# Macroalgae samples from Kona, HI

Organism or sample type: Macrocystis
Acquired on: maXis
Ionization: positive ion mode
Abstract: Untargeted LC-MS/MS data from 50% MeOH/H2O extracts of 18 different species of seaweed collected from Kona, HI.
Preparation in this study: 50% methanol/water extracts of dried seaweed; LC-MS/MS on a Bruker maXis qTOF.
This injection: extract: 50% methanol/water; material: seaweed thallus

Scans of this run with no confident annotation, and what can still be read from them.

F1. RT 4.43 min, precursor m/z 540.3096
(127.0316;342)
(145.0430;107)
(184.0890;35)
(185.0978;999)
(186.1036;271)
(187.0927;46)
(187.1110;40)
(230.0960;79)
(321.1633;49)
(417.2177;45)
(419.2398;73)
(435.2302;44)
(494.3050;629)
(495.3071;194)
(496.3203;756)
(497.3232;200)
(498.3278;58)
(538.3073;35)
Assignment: Losses from the precursor: CO2 to 496.3203, CH2O2 to 494.3050. No formula scored well. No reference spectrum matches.

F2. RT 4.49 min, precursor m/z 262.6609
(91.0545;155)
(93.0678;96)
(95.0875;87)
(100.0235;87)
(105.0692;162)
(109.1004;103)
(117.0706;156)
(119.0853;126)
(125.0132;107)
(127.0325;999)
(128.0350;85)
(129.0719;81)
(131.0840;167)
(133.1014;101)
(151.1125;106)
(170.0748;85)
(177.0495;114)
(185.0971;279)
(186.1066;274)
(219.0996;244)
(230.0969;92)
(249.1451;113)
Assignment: No formula scored well. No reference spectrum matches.

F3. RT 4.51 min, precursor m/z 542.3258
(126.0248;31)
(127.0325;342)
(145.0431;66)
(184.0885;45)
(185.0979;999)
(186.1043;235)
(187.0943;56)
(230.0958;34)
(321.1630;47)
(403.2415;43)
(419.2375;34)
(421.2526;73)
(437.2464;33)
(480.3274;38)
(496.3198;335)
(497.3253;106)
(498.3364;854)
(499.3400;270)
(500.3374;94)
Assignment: Losses from the precursor: CO2 to 498.3364, CH2O2 to 496.3198. No formula scored well. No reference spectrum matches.

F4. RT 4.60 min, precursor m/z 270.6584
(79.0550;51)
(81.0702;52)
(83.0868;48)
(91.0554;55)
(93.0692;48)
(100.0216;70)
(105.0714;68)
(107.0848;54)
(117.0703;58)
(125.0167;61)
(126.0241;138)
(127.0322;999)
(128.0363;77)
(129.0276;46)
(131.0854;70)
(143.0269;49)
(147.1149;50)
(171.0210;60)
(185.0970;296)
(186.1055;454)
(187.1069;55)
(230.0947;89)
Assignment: No formula scored well. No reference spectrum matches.

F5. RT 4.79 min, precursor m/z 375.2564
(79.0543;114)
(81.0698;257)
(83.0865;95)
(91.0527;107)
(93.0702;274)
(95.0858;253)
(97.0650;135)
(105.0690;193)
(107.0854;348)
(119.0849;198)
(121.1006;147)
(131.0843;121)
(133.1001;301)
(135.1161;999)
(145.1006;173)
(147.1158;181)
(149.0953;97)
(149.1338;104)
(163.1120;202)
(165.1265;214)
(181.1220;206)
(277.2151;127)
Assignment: Small ions: 163.1120 C11H15O+, 145.1006 C11H13+, 135.1161 C10H15+, 121.1006 C9H13+, 119.0849 C9H11+, 107.0854 C8H11+, 97.0650 C6H9O+, 95.0858 C7H11+, 93.0702 C7H9+, 81.0698 C6H9+, 79.0543 C6H7+. No formula scored well. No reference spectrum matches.

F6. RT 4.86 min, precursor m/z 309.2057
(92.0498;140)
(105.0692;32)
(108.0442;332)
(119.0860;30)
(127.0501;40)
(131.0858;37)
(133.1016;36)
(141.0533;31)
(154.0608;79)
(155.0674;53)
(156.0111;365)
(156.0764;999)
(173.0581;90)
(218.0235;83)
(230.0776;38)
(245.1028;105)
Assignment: Tentative composition C18H29O4+. This spectrum alone may not be enough to confirm it. Much of the strong signal is not assigned to this ion.

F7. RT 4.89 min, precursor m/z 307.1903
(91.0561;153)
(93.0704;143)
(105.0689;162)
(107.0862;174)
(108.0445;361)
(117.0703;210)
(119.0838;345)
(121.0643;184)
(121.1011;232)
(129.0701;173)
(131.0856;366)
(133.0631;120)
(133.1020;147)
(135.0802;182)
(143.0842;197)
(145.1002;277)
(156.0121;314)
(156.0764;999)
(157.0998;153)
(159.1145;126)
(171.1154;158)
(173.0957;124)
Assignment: Tentative composition C18H27O4+.

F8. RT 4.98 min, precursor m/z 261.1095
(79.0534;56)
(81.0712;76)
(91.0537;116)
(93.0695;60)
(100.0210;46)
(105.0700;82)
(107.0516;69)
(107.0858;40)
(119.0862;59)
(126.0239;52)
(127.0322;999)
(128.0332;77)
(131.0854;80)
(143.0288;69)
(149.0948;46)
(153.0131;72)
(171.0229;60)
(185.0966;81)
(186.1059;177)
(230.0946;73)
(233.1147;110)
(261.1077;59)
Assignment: Losses from the precursor: CO to 233.1147. Small ions: 131.0854 C10H11+, 105.0700 C8H9+, 93.0695 C7H9+, 91.0537 C7H7+. No formula scored well. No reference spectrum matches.

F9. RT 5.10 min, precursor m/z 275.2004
(79.0556;95)
(81.0697;118) C6H9+
(91.0545;341) C7H7+
(93.0701;98) C7H9+
(95.0854;94) C7H11+
(105.0693;627) C8H9+
(107.0846;153) C8H11+
(117.0702;165) C9H9+
(119.0852;404) C9H11+
(126.0236;120)
(127.0323;999)
(129.0701;107) C10H9+
(131.0847;270) C10H11+
(133.0678;117)
(133.1012;292) C10H13+
(145.1001;113) C11H13+
(147.1194;86)
(157.0994;108)
(159.1164;151) C12H15+
(185.0971;216)
(186.1046;178) C13H14O+•
(275.2007;143) precursor
Assignment: The ion is C18H27O2+.

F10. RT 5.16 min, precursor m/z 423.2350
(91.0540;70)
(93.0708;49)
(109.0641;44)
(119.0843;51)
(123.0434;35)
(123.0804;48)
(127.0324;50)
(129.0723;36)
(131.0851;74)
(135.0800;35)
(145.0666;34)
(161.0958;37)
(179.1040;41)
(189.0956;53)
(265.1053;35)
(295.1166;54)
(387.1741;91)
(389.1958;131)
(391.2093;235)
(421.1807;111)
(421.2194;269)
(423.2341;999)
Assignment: Tentative composition C21H36NaO7+.

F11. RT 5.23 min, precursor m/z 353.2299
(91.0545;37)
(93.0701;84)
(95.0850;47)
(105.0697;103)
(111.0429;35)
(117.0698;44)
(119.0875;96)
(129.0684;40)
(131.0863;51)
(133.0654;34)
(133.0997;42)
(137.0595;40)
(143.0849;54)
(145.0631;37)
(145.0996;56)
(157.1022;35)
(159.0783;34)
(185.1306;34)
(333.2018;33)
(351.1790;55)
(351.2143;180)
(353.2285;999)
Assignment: Small ions: 143.0849 C11H11+, 117.0698 C9H9+, 105.0697 C8H9+, 95.0850 C7H11+, 93.0701 C7H9+, 91.0545 C7H7+. No formula scored well. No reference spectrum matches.

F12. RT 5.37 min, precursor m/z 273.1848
(79.0546;274) C6H7+
(91.0541;740) C7H7+
(105.0700;652) C8H9+
(106.0857;457)
(117.0685;999)
(119.0857;234) C9H11+
(127.0328;887)
(128.0624;363) C10H8+•
(129.0679;585)
(131.0847;926) C10H11+
(143.0854;832) C11H11+
(145.1008;660) C11H13+
(147.1140;177)
(157.1001;624) C12H13+
(158.1079;180) C12H14+•
(159.1173;292) C12H15+
(171.1166;195) C13H15+
(173.0950;218) C12H13O+
(185.0973;248)
(186.1066;224)
(195.1171;219) C15H15+
(256.2646;726)
Assignment: The ion is C18H25O2+.

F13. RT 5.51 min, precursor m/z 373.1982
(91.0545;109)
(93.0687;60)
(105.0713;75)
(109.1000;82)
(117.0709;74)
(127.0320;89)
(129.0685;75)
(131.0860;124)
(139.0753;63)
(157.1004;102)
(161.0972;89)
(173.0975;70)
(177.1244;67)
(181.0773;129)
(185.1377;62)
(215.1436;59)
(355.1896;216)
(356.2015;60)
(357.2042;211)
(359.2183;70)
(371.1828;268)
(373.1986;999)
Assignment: The ion is C20H30NaO5+.

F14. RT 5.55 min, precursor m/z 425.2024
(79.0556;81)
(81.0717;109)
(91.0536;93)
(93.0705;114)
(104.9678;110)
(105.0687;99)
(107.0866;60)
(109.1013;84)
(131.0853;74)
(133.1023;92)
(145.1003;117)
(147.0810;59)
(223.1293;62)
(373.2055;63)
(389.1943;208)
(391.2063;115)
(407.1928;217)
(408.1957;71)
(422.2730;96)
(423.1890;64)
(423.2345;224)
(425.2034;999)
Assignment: Losses from the precursor: H2O to 407.1928. Small ions: 131.0853 C10H11+, 109.1013 C8H13+, 91.0536 C7H7+. No formula scored well. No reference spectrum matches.

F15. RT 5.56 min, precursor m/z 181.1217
(79.0541;263) C6H7+
(81.0715;126)
(91.0545;575) C7H7+
(93.0703;611) C7H9+
(95.0493;92) C6H7O+
(95.0860;266) C7H11+
(103.0526;91)
(105.0692;638) C8H9+
(107.0858;999) C8H11+
(108.0898;120)
(111.0809;98) C7H11O+
(119.0845;353) C9H11+
(120.0933;101) C9H12+•
(121.0651;235) C8H9O+
(121.1006;543) C9H13+
(130.0762;172)
(135.1169;855) C10H15+
(136.1198;118)
(139.0742;166) C8H11O2+
(145.1001;314) C11H13+
(163.1114;579) C11H15O+
(181.1231;457) precursor
Assignment: Likely Dihydroactinidiolide, CC1(C)CCCC2(C)OC(=O)C=C12 or a close isomer (C11H16O2, [M+H]+).
Chance of each structure for C11H16O2 [M+H]+: Dihydroactinidiolide, CC1(C)CCCC2(C)OC(=O)C=C12: 0.40 | something else: 0.60

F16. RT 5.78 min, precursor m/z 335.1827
(91.0546;69) C7H7+
(93.0700;100) C7H9+
(95.0485;54) C6H7O+
(105.0695;101) C8H9+
(107.0494;65) C7H7O+
(107.0861;64) C8H11+
(117.0706;117) C9H9+
(119.0845;72) C9H11+
(128.0633;86)
(129.0687;146)
(131.0847;137) C10H11+
(133.0999;56)
(141.0693;88) C11H9+
(143.0839;93)
(145.1000;94)
(147.1175;63) C11H15+
(155.0845;217) C12H11+
(157.0993;58)
(159.0783;68) C9H12NaO+
(169.1012;141) C13H13+
(333.2038;260)
(335.1822;999) precursor
Assignment: Tentative composition C17H28NaO5+.

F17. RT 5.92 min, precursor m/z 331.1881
(91.0551;102) C7H7+
(93.0699;112) C7H9+
(105.0702;224) C8H9+
(117.0703;236) C9H9+
(119.0864;160)
(125.0964;121) C8H13O+
(128.0621;87) C10H8+•
(129.0707;96) C10H9+
(131.0843;178)
(133.1014;132) C10H13+
(135.0794;79) C9H11O+
(135.1137;70)
(145.1014;126) C11H13+
(149.0974;75)
(155.0849;80) C12H11+
(157.1022;96)
(159.0807;70) C11H11O+
(163.1122;67) C11H15O+
(167.0849;86) C13H11+
(293.2041;82)
(329.1723;146)
(331.1877;999) precursor
Assignment: Tentative composition C18H28NaO4+.

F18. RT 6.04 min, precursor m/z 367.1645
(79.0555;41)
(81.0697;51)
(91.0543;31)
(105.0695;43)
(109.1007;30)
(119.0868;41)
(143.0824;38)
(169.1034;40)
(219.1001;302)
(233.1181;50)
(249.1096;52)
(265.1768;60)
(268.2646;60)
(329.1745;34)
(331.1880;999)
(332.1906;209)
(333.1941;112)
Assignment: Losses from the precursor: HCl to 331.1880. Small ions: 81.0697 C6H9+. No formula scored well. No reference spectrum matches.

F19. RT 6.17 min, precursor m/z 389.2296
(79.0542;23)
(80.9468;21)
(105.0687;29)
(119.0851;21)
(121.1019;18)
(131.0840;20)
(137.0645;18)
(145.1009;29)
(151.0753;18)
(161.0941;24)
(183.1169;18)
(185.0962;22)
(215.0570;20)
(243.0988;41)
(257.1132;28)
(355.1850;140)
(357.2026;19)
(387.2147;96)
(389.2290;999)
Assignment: Ion C21H34NaO5+, likely [M+Na]+ of C21H34O5; structure open.

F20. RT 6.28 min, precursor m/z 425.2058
(121.0302;41)
(127.0303;32)
(275.1268;274)
(276.1292;52)
(289.1401;56) C15H22NaO4+
(355.1865;55)
(357.2005;225)
(387.2097;50)
(389.2293;999) C21H34NaO5+
(390.2342;196)
(423.2124;36)
(425.2110;71) precursor
Assignment: Tentative composition C21H35ClNaO5+.

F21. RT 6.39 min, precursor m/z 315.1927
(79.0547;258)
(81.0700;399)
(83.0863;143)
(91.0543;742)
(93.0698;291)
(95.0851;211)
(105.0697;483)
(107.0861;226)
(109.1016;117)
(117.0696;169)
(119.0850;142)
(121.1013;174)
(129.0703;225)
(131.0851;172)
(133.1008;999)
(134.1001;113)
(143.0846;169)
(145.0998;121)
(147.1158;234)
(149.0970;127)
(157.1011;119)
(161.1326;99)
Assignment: Small ions: 161.1326 C12H17+, 133.1008 C10H13+, 131.0851 C10H11+, 121.1013 C9H13+, 119.0850 C9H11+, 117.0696 C9H9+, 109.1016 C8H13+, 105.0697 C8H9+, 95.0851 C7H11+, 93.0698 C7H9+, 91.0543 C7H7+, 81.0700 C6H9+, 79.0547 C6H7+. No formula scored well. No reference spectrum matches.

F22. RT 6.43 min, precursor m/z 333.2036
(79.0551;220) C6H7+
(81.0700;316) C6H9+
(91.0539;654) C7H7+
(93.0701;264) C7H9+
(105.0705;657) C8H9+
(107.0863;177) C8H11+
(109.0649;292) C7H9O+
(117.0692;257) C9H9+
(119.0847;490) C9H11+
(121.1016;289) C9H13+
(123.1158;253) C9H15+
(129.0701;306) C10H9+
(131.0855;229) C10H11+
(133.1006;999) C10H13+
(147.1163;242) C11H15+
(149.0963;473) C10H13O+
(157.1003;302) C12H13+
(159.1159;213) C12H15+
(171.1161;206) C13H15+
(197.1307;228)
(319.2272;543)
(333.2047;216) precursor
Assignment: Tentative composition C18H30NaO4+.
